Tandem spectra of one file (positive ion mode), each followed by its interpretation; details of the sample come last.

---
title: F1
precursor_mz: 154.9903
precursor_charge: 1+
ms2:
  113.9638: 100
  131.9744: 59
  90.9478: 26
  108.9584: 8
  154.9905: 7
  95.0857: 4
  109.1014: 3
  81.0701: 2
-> Reads as iron adduct ion (FeC4H7N2O+). Estimated probability 0.92. RT 571 s.

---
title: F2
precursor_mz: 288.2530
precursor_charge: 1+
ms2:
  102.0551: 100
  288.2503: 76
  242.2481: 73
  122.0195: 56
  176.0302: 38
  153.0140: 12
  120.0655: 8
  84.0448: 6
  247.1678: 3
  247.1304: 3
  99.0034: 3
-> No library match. Formula: undetermined. Precursor loses CH2O2 to 242.2481. Small ions: 120.0655 C4H10NO3+, 102.0551 C4H8NO2+, 84.0448 C4H6NO+. RT 571 s.

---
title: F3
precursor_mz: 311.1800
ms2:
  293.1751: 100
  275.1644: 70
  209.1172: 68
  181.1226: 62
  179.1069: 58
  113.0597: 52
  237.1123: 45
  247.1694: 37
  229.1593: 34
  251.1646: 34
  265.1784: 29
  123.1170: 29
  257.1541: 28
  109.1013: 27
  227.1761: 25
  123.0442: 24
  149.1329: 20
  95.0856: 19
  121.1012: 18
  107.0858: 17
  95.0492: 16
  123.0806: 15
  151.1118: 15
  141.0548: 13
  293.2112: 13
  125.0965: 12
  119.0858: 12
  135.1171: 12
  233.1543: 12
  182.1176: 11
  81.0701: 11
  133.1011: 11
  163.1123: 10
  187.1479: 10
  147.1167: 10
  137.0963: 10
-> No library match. Formula: undetermined. Small ions: 123.1170 C9H15+, 113.0597 C6H9O2+, 109.1013 C8H13+. RT 571 s.

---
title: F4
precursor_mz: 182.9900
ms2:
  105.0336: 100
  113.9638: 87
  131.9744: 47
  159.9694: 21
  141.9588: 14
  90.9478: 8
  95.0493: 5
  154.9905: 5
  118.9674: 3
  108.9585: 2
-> Reads as inorganic or metal-containing ion. Estimated probability 0.80. RT 574 s.

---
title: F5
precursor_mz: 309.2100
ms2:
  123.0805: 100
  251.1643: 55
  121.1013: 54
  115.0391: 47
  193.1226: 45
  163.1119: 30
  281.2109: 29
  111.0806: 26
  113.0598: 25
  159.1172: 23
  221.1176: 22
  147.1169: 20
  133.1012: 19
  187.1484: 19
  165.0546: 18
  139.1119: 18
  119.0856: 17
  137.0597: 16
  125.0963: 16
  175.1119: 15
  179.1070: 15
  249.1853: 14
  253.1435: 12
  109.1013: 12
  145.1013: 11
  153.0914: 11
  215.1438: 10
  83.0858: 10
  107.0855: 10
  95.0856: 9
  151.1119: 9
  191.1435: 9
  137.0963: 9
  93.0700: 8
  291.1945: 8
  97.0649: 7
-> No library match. Formula: undetermined. Small ions: 159.1172 C12H15+, 147.1169 C11H15+, 121.1013 C9H13+. RT 590 s.

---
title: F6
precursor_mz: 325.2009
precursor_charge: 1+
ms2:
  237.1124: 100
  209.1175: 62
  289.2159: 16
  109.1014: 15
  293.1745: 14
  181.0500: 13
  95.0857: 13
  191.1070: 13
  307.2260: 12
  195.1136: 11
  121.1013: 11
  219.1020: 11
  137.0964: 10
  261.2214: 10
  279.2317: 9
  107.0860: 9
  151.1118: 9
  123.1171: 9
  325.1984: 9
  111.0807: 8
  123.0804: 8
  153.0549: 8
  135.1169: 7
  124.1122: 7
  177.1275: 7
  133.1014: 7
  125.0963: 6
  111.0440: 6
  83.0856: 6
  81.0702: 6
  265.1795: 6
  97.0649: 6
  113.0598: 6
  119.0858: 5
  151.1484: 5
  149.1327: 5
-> Assigned ions: 237.1124 C13H17O4+, 209.1175 C12H17O3+. Ion formula probably C18H29O5+. Estimated probability 0.54. RT 595 s.

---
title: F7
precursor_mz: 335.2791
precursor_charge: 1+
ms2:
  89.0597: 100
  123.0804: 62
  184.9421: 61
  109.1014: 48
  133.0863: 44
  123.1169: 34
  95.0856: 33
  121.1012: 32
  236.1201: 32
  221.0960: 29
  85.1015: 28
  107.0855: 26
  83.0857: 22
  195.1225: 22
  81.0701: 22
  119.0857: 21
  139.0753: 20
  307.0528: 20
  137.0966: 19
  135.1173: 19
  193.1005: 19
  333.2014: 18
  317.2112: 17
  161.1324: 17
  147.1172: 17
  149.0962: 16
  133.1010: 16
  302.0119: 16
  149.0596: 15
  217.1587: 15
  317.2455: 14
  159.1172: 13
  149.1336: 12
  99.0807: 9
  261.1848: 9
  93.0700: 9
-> C18H39O5+; most likely C18H38O5 as [M+H]+. No structure assigned. Class: Organooxygen compounds. A better scan would help confirm this. Estimated probability 0.83. RT 623 s.
Candidates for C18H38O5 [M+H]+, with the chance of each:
2-[2-[2-(2-decoxyethoxy)ethoxy]ethoxy]ethanol, CCCCCCCCCCOCCOCCOCCOCCO, p=0.30
2-[2-[2-[2-(3-methylnonoxy)ethoxy]ethoxy]ethoxy]ethanol, CCCCCCC(C)CCOCCOCCOCCOCCO, p=0.06
2-[2-[2-[2-(8-methylnonoxy)ethoxy]ethoxy]ethoxy]ethanol, CC(C)CCCCCCCOCCOCCOCCOCCO, p=0.05
2-[2-[2-[2-(7-methylnonoxy)ethoxy]ethoxy]ethoxy]ethanol, CCC(C)CCCCCCOCCOCCOCCOCCO, p=0.03
other, p=0.56

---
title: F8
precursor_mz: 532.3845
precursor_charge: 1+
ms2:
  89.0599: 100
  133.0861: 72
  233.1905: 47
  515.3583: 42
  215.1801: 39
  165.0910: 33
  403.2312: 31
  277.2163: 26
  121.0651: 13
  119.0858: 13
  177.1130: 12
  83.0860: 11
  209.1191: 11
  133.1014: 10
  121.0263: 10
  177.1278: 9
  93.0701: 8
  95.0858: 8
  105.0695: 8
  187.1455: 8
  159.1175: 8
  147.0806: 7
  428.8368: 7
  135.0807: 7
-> Main product ions: 515.3583 C28H51O8+, 233.1905 C16H25O+, 215.1801 C16H23+, 165.0910 C10H13O2+. [M+NH4]+ of C28H50O8, probably CC(C)(C)CC(C)(C)c1ccc(OCCOCCOCCOCCOCCOCCOCCO)cc1. Class: Benzene and substituted derivatives. Estimated probability 0.75. RT 626 s.
Candidates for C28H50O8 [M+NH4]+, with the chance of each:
CC(C)(C)CC(C)(C)c1ccc(OCCOCCOCCOCCOCCOCCOCCO)cc1, p=0.75
other, p=0.25

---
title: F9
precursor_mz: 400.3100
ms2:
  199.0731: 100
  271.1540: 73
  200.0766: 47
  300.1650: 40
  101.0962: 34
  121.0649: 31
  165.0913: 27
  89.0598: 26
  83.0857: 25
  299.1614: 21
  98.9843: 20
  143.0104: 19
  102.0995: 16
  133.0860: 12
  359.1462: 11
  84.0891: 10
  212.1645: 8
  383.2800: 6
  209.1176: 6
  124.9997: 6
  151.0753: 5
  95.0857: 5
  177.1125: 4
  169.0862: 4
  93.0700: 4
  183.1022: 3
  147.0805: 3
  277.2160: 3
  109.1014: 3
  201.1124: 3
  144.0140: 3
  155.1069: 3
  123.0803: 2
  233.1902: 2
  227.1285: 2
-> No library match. Formula: undetermined. Small ions: 165.0913 C10H13O2+, 121.0649 C8H9O+, 101.0962 C6H13O+. RT 626 s.

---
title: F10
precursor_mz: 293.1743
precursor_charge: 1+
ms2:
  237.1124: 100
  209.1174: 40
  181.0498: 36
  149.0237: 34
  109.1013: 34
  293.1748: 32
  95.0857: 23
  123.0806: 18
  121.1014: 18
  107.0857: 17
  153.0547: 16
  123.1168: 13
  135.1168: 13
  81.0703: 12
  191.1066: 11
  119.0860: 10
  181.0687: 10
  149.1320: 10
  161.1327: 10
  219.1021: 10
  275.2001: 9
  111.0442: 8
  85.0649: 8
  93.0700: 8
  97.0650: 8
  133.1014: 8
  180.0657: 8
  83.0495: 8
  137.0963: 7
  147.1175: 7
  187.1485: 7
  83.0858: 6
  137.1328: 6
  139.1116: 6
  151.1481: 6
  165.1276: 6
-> C17H25O4+; most likely C17H24O4 as [M+H]+. No structure assigned. A better scan would help confirm this. Estimated probability 0.76. RT 628 s.

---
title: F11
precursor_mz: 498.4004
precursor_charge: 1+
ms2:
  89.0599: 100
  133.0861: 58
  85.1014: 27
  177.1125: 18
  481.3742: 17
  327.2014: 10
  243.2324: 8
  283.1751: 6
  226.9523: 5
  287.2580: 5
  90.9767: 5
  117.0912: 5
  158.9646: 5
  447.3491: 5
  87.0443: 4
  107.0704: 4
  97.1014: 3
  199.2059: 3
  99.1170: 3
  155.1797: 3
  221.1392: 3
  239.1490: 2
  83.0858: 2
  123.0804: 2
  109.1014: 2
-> Assigned ions: 481.3742 C25H53O8+, 327.2014 C14H31O8+, 177.1125 C8H17O4+, 133.0861 C6H13O3+, 89.0599 C4H9O2+, 85.1014 C6H13+. Tentatively CCCCCCCCCCCOCCOCCOCCOCCOCCOCCOCCO or a related isomer (C25H52O8, [M+NH4]+). Estimated probability 0.55. RT 637 s.
Candidates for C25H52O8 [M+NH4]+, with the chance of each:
CCCCCCCCCCCOCCOCCOCCOCCOCCOCCOCCO, p=0.55
other, p=0.45

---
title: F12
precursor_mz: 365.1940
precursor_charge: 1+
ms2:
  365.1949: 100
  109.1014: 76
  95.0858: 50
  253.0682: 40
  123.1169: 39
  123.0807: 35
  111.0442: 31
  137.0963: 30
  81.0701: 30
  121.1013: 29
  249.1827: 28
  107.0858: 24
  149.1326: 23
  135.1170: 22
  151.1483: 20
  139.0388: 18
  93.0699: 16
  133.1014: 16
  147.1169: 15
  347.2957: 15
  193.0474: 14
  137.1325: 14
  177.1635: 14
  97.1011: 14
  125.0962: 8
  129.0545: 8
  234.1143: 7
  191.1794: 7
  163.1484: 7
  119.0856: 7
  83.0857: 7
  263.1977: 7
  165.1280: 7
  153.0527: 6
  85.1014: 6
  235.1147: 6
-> Assigned ions: 253.0682 C10H14NaO6+, 123.1169 C9H15+, 109.1014 C8H13+, 95.0858 C7H11+. Ion formula probably C18H30NaO6+. Estimated probability 0.73. RT 640 s.

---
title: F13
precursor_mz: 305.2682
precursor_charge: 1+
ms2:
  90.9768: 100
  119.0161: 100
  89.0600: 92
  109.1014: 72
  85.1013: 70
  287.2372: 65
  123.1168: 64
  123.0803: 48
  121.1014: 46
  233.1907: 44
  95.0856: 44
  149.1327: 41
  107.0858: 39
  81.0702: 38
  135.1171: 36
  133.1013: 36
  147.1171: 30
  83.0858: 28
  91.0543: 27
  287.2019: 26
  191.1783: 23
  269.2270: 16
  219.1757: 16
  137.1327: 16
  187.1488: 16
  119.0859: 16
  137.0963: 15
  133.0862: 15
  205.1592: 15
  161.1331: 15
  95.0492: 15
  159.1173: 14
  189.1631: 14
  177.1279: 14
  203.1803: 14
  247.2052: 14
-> C17H37O4+; most likely C17H36O4 as [M+H]+. No structure assigned. A better scan would help confirm this. Estimated probability 0.72. RT 642 s.
Candidates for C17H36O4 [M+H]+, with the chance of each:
2-[2-(2-undecoxyethoxy)ethoxy]ethanol, CCCCCCCCCCCOCCOCCOCCO, p=0.44
2-[2-[2-(8-methyldecoxy)ethoxy]ethoxy]ethanol, CCC(C)CCCCCCCOCCOCCOCCO, p=0.03
other, p=0.53

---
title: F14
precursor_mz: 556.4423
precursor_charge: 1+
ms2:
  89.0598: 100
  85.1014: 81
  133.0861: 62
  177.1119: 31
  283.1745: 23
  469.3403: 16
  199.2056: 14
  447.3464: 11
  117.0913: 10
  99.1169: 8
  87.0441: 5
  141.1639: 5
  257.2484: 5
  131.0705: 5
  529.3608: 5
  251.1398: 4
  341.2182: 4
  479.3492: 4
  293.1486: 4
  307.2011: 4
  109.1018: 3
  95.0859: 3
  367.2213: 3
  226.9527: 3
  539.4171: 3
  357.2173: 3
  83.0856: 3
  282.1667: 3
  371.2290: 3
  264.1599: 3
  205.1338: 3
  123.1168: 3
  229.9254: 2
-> Peaks explained: 199.2056 C13H27O+, 177.1119 C8H17O4+, 133.0861 C6H13O3+, 117.0913 C6H13O2+, 89.0598 C4H9O2+, 85.1014 C6H13+. Tentatively Octaethylene glycol monododecyl ether, CCCCCCCCCCCCOCCOCCOCCOCCOCCOCCOCCOCCO or a related isomer (C28H58O9, [M+NH4]+). Estimated probability 0.55. RT 650 s.
Candidates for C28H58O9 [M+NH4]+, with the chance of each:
Octaethylene glycol monododecyl ether, CCCCCCCCCCCCOCCOCCOCCOCCOCCOCCOCCOCCO, p=0.55
other, p=0.45

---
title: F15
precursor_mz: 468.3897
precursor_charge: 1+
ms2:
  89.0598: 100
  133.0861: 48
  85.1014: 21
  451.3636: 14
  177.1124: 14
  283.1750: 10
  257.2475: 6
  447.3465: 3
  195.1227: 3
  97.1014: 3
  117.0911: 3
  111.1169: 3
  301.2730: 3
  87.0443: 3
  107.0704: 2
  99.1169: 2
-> Fragment formulas: 451.3636 C24H51O7+, 283.1750 C12H27O7+, 257.2475 C16H33O2+, 85.1014 C6H13+. C24H54NO7+; most likely C24H50O7 as [M+NH4]+. No structure assigned. Class: Organooxygen compounds. Estimated probability 0.82. RT 652 s.
Candidates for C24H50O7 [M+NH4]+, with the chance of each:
Hexaethylene glycol monododecyl ether, CCCCCCCCCCCCOCCOCCOCCOCCOCCOCCO, p=0.38
CCCCCCCCCCC(C)OCCOCCOCCOCCOCCOCCO (in silico), p=0.05
other, p=0.57

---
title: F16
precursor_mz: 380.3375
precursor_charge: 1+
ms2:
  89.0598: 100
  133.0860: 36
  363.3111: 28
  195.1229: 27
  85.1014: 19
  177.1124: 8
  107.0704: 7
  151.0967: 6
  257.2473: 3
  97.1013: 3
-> Fragments: 363.3111 C20H43O5+, 195.1229 C8H19O5+. [M+NH4]+ of C20H42O5; probably 3,6,9,12-Tetraoxatetracosan-1-ol, CCCCCCCCCCCCOCCOCCOCCOCCO or a near isomer. Estimated probability 0.83. RT 653 s.
Candidates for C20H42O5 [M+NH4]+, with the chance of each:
3,6,9,12-Tetraoxatetracosan-1-ol, CCCCCCCCCCCCOCCOCCOCCOCCO, p=0.83
2-[2-[2-[2-(3-methylundecoxy)ethoxy]ethoxy]ethoxy]ethanol, CCCCCCCCC(C)CCOCCOCCOCCOCCO, p=0.06
other, p=0.11

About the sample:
Mass spectrometer: Q-Exactive
Study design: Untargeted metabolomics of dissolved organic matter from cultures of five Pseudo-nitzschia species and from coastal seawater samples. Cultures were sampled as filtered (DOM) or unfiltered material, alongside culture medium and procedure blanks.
Extract: filtered (DOM)
Material: culture dissolved organic matter
Run type: medium control
Title: Pseudonitzschia Metabolomes
